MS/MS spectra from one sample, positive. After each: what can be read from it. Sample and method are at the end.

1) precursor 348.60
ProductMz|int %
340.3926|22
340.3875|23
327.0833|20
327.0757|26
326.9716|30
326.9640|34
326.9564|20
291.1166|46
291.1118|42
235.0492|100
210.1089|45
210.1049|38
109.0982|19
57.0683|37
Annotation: Unassigned. Retention time: 25.3 min.

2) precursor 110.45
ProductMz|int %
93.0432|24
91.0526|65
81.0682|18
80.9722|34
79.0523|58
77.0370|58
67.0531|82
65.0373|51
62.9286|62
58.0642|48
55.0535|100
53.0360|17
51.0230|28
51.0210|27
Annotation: Unassigned. Retention time: 25.3 min.

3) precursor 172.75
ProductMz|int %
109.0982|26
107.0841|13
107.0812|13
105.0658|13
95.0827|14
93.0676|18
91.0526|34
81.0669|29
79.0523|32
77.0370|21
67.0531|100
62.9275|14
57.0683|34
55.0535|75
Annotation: Not annotated. Retention time: 25.3 min.

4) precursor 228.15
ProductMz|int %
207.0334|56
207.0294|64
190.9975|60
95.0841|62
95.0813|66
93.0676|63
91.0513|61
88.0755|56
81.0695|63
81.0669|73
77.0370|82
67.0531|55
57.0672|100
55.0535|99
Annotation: By mass alone: 81.0695 C6H9+. Retention time: 25.3 min.

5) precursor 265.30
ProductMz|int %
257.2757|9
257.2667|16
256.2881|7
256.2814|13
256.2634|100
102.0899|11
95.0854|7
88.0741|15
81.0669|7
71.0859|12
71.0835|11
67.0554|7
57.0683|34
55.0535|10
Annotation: Not annotated. Retention time: 25.3 min.

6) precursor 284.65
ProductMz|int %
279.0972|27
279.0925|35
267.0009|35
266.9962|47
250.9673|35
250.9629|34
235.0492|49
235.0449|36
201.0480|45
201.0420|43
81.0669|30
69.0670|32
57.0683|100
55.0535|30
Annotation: No annotation. Retention time: 25.3 min.

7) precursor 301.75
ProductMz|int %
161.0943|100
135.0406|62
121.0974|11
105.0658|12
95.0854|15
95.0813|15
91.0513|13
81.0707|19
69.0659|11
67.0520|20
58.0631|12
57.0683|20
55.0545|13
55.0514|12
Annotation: By mass alone: 95.0854 C7H11+, 55.0545 C4H7+. Retention time: 25.3 min.

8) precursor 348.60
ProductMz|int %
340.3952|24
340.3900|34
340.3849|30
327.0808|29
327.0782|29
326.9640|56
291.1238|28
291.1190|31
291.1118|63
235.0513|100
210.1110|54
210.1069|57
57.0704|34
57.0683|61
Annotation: Not annotated. Retention time: 25.3 min.

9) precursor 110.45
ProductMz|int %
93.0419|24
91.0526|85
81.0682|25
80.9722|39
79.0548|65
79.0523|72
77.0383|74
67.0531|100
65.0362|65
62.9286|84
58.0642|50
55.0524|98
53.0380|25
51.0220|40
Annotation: Not annotated. Retention time: 25.3 min.

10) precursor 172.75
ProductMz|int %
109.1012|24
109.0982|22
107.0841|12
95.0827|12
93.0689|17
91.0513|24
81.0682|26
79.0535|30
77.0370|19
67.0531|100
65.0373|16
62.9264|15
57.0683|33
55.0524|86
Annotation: No annotation. Retention time: 25.3 min.

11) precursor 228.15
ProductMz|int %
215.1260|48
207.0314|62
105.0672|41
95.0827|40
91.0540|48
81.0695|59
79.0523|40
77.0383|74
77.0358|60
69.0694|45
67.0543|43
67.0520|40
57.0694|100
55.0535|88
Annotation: By mass alone: 91.0540 C7H7+, 81.0695 C6H9+, 77.0383 C6H5+, 67.0543 C5H7+. Commonly read as 91.0540 (benzyl or tropylium), though other structures fit. Retention time: 25.3 min.

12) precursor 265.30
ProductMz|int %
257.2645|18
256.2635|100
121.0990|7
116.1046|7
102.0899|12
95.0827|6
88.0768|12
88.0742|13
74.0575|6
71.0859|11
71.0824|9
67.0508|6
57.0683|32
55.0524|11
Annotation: No annotation. Retention time: 25.3 min.

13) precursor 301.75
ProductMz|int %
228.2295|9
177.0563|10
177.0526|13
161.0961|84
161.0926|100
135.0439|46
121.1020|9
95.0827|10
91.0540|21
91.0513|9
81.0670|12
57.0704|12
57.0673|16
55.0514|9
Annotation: By mass alone: 91.0540 C7H7+. Commonly read as 91.0540 (benzyl or tropylium), though other structures fit. Retention time: 25.3 min.

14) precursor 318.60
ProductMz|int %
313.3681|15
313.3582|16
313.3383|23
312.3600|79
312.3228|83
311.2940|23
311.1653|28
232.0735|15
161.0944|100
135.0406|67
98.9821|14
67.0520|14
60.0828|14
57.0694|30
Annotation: Unassigned. Retention time: 25.3 min.

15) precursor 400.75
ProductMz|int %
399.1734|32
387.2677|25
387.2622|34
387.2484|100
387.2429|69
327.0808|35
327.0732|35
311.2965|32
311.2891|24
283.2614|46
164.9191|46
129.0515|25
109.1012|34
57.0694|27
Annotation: By mass alone: 109.1012 C8H13+. Retention time: 25.3 min.

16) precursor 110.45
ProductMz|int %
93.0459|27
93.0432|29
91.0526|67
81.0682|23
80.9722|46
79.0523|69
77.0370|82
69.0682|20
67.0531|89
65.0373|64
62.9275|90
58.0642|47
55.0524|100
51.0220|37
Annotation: Not annotated. Retention time: 25.3 min.

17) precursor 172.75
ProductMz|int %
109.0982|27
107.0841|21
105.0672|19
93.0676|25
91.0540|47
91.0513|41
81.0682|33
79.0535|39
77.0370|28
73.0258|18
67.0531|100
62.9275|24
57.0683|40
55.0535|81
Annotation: No confident match or formula. Retention time: 25.3 min.

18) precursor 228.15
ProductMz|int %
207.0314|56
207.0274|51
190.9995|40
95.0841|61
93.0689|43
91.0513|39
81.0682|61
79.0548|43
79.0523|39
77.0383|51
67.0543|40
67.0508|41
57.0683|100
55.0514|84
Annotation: By mass alone: 79.0548 C6H7+, 77.0383 C6H5+, 67.0543 C5H7+. Retention time: 25.4 min.

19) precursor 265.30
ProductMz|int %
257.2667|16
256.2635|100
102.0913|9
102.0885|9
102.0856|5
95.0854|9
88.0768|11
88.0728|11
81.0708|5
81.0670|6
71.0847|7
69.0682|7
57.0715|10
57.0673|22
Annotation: Unassigned. Retention time: 25.4 min.

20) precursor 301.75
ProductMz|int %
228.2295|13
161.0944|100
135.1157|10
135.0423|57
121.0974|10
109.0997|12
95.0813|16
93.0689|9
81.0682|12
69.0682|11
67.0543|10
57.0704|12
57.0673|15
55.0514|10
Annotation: By mass alone: 67.0543 C5H7+. Retention time: 25.4 min.

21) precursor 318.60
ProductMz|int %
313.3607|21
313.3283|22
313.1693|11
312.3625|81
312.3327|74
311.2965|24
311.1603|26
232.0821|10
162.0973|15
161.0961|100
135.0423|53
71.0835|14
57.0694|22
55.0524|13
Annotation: Not annotated. Retention time: 25.4 min.

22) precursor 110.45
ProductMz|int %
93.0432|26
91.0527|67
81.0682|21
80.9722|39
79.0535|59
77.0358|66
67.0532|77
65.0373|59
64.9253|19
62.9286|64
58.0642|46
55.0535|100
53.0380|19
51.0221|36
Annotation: Unknown. Retention time: 25.4 min.

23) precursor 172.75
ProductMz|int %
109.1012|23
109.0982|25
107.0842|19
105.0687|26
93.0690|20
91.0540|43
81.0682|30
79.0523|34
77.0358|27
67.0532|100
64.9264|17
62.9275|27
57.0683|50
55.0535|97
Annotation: Unknown. Retention time: 25.4 min.

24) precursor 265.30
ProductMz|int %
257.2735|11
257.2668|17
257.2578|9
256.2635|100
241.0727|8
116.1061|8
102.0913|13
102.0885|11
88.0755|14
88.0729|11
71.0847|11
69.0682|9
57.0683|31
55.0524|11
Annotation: No annotation. Retention time: 25.4 min.

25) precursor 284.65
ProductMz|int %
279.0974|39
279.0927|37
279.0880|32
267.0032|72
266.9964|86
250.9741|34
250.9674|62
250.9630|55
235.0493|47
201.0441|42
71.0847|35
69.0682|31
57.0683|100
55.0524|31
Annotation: No annotation. Retention time: 25.4 min.

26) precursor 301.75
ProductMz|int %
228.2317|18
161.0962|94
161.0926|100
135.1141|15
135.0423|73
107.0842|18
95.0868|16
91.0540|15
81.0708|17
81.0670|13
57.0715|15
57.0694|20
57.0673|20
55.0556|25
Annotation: By mass alone: 91.0540 C7H7+. Retention time: 25.4 min.

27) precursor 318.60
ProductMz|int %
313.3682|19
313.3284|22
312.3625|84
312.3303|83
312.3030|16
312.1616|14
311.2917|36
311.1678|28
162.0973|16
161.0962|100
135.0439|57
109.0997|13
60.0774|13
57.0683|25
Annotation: No confident match or formula. Retention time: 25.4 min.

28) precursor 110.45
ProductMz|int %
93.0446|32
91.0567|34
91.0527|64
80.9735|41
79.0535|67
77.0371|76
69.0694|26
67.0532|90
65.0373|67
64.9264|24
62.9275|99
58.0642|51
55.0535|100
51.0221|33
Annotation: Unassigned. Retention time: 25.4 min.

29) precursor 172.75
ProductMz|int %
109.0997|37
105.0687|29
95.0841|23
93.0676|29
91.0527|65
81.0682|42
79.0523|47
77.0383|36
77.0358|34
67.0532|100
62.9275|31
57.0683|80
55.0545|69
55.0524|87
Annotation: Unknown. Retention time: 25.4 min.

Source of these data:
Source given for the study: Water
Preparation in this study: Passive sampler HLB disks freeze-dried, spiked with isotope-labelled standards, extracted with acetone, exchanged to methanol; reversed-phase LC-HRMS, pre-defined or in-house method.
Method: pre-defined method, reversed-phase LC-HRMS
Material: river water passive sampler extract
Accession: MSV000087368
